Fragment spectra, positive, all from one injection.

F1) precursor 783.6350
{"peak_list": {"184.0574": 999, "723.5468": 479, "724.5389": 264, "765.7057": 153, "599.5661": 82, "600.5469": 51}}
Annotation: Ion formula probably C45H88N2O6P+. This scan alone may not settle the call. Much of the strong signal is not assigned to this ion. Retention time: 20.6 min.

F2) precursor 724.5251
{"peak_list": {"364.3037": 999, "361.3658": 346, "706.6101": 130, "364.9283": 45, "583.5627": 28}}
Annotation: Ion formula probably C41H75NO7P+. This scan alone may not settle the call. Retention time: 20.0 min.

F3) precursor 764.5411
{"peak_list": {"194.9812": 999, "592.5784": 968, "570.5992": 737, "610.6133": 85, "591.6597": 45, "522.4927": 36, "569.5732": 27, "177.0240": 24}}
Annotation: Ion formula probably C40H79NO10P+. Retention time: 16.1 min.

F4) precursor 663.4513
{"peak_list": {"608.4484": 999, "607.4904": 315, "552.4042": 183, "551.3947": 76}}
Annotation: The ion is C42H64O4P+. This scan alone may not settle the call. Much of the strong signal is not assigned to this ion. Retention time: 20.9 min.

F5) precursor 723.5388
{"peak_list": {"540.4752": 999, "664.4679": [423, "C36H68NNaO6P+ (C3H9N lost)"], "541.4781": 199, "146.9819": [155, "C2H5NaO4P+"], "665.4705": 95, "723.5413": [42, "C39H77N2NaO6P+ precursor"], "518.4936": 28, "500.4824": 27}}
Annotation: Tentatively the lipid SM 34:2;O2 (C39H77N2O6P, [M+Na]+). Retention time: 16.1 min.

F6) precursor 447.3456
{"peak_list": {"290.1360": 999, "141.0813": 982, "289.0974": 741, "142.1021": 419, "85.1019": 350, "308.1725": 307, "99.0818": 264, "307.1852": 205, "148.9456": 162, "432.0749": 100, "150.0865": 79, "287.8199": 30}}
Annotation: Ion formula probably C28H47O4+. This scan alone may not settle the call. Much of the strong signal is not assigned to this ion. Retention time: 16.3 min.

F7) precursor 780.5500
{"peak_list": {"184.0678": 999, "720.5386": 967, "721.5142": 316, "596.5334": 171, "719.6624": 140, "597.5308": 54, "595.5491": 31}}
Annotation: Ion formula probably C44H79NO8P+. Retention time: 17.5 min.

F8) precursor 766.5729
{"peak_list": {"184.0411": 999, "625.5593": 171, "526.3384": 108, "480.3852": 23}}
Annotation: Ion formula probably C44H81NO7P+. This scan alone may not settle the call. Retention time: 19.5 min.

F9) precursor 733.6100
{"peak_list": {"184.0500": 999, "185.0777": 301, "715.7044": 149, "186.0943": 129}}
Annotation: Ion formula probably C41H84N2O6P+. What was isolated is the M+2 isotope of that ion. Retention time: 20.2 min.

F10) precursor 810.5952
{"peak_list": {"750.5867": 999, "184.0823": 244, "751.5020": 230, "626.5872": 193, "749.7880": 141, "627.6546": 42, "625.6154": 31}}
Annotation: The ion is C46H85NO8P+. This scan alone may not settle the call. Retention time: 20.7 min.

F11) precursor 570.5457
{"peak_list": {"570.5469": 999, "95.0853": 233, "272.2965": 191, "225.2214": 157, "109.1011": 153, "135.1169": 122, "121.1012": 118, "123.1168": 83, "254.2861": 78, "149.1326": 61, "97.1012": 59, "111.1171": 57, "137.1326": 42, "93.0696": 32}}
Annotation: Low-mass fragments fit 149.1326 C11H17+, 137.1326 C10H17+, 135.1169 C10H15+, 123.1168 C9H15+, 121.1012 C9H13+, 111.1171 C8H15+, 109.1011 C8H13+, 97.1012 C7H13+, 95.0853 C7H11+, 93.0696 C7H9+. No confident formula. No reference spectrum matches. Retention time: 16.0 min.

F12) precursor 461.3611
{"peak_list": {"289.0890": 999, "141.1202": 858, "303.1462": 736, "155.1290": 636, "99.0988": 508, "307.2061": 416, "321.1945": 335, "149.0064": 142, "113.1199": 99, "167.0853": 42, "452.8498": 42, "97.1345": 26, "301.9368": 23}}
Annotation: Ion formula probably C29H49O4+. This scan alone may not settle the call. Much of the strong signal is not assigned to this ion. Retention time: 16.3 min.

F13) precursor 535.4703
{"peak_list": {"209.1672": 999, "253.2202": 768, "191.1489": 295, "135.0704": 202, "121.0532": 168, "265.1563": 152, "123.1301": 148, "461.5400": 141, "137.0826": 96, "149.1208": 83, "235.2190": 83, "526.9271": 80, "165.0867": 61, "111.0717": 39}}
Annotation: The ion is C34H63O4+. This scan alone may not settle the call. Much of the strong signal is not assigned to this ion. Retention time: 17.9 min.

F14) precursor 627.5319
{"peak_list": {"341.3048": [999, "C21H41O3+"], "627.5347": [390, "C41H71O4+ precursor"], "95.0852": [311, "C7H11+"], "119.0854": [228, "C9H11+"], "203.1793": [201, "C15H23+"], "133.1011": [188, "C10H13+"], "109.1010": [187, "C8H13+"], "91.0539": [168, "C7H7+"], "105.0697": [147, "C8H9+"], "93.0695": [108, "C7H9+"], "395.3155": [107, "C24H43O4+"], "123.1167": [104, "C9H15+"], "97.1009": [103, "C7H13+"], "121.1011": [94, "C9H13+"]}}
Annotation: Ion formula probably C41H71O4+. Retention time: 17.1 min.

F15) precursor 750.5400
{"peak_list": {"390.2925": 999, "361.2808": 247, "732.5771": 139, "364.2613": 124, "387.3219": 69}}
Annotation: Ion formula probably C43H77NO7P+. Likely class: Glycerophospholipids. This scan alone may not settle the call. Retention time: 20.3 min.

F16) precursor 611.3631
{"peak_list": {"499.2397": [999, "C32H36O3P+"], "555.3021": [249, "C36H44O3P+ (C4H8 lost)"], "443.1767": [123, "C28H28O3P+"]}}
Annotation: Ion formula probably C40H52O3P+. Retention time: 16.3 min.
Structure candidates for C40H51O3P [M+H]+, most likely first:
- 0.10 CC(C)(C)c1ccc(OP(Oc2ccc(-c3ccccc3)cc2)Oc2ccc(C(C)(C)C)cc2C(C)(C)C)c(C(C)(C)C)c1 (in silico)
- 0.90 not listed

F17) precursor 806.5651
{"peak_list": {"746.5861": 999, "184.0970": [399, "C9H14NO3+"], "747.5219": [355, "C43H74NO7P+•"], "622.5927": [190, "C43H76NO+"], "745.7137": 112, "623.5649": 68, "621.5786": 29}}
Annotation: Ion C46H81NO8P+, likely [M+H]+ of C46H80NO8P; structure open. This scan alone may not settle the call. Retention time: 17.6 min.

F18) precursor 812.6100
{"peak_list": {"184.0274": [999, "C8H9O3P+•"], "752.5400": 673, "751.5922": 138, "185.0398": 117, "628.6564": 86, "753.4771": 51, "627.5682": 36, "626.5501": 24}}
Annotation: Ion formula probably C46H87NO8P+. This scan alone may not settle the call. Retention time: 20.7 min.

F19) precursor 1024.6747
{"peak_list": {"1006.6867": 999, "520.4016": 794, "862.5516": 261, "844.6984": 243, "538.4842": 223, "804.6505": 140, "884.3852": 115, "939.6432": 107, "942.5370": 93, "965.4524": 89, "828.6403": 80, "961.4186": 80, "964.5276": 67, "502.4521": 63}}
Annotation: Ion formula probably C52H98NO18+. This scan alone may not settle the call. Much of the strong signal is not assigned to this ion. Retention time: 17.6 min.

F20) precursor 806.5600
{"peak_list": {"623.5005": 999, "747.4930": [599, "C41H73NaO8P+ (C3H9N lost)"], "146.9818": [452, "C2H5NaO4P+"], "806.5670": [353, "C44H82NNaO8P+ precursor"], "601.5186": 241, "491.2529": 29}}
Annotation: Probably PC 36:3, C44H82NO8P, as [M+Na]+. Retention time: 19.3 min.

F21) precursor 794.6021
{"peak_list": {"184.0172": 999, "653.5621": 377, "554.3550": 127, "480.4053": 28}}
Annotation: Ion formula probably C46H85NO7P+. Retention time: 20.9 min.

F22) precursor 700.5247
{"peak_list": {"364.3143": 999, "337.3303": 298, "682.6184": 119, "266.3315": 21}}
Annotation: Ion C39H75NO7P+, likely [M+H]+ of C39H74NO7P; structure open. Likely class: Glycerophospholipids. This scan alone may not settle the call. Retention time: 20.4 min.

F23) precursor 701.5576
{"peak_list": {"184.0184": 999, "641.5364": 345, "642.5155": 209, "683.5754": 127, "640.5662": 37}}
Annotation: Ion formula probably C39H78N2O6P+. This scan alone may not settle the call. Retention time: 16.7 min.

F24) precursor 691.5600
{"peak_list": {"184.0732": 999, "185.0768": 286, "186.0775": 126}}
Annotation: Likely inorganic or metal-containing ion. This scan alone may not settle the call. Retention time: 17.0 min.

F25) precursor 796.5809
{"peak_list": {"184.0235": [999, "C7H6NO5+"], "753.4683": 315, "736.5179": 197, "655.5285": 105, "737.5018": 72, "612.5225": 39, "673.5072": 30, "184.9369": 27}}
Annotation: Ion formula probably C45H83NO8P+. Retention time: 19.7 min.

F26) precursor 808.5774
{"peak_list": {"146.9818": [999, "C2H5NaO4P+"], "625.5162": 885, "184.0733": 516, "603.5350": 414, "749.5095": [261, "C41H75NaO8P+ (C3H9N lost)"], "626.5204": 224, "604.5380": 109, "808.5831": [98, "C44H84NNaO8P+ precursor"], "750.5137": 74, "465.2381": [62, "C23H39NaO6P+"], "263.2370": 21}}
Annotation: Ion formula probably C44H84NNaO8P+. Likely class: Glycerophospholipids. Retention time: 20.8 min.

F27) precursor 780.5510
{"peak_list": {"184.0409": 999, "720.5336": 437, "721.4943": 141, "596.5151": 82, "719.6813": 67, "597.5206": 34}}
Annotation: The ion is C44H79NO8P+. Retention time: 16.9 min.

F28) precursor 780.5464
{"peak_list": {"146.9818": [999, "C2H5NaO4P+"], "597.4853": 853, "575.5032": 477, "184.0734": 283, "721.4783": [208, "C39H71NaO8P+ (C3H9N lost)"], "780.5515": [70, "C42H80NNaO8P+ precursor"], "465.2380": [59, "C23H39NaO6P+"], "598.4905": 47, "576.5062": 26, "263.2365": 22, "239.2374": 20}}
Annotation: Ion C42H80NNaO8P+, likely [M+Na]+ of C42H80NO8P; structure open. Likely class: Glycerophospholipids. Retention time: 19.0 min.

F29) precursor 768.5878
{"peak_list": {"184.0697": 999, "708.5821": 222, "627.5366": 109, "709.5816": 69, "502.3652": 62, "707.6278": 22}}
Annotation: Ion formula probably C44H83NO7P+. Retention time: 20.0 min.

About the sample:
Species: Homo sapiens
MS platform: LTQ Velos ETD
Method: LC-MS/MS lipidomics positive mode
Clinical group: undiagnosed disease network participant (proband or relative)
Material: blood plasma
Title: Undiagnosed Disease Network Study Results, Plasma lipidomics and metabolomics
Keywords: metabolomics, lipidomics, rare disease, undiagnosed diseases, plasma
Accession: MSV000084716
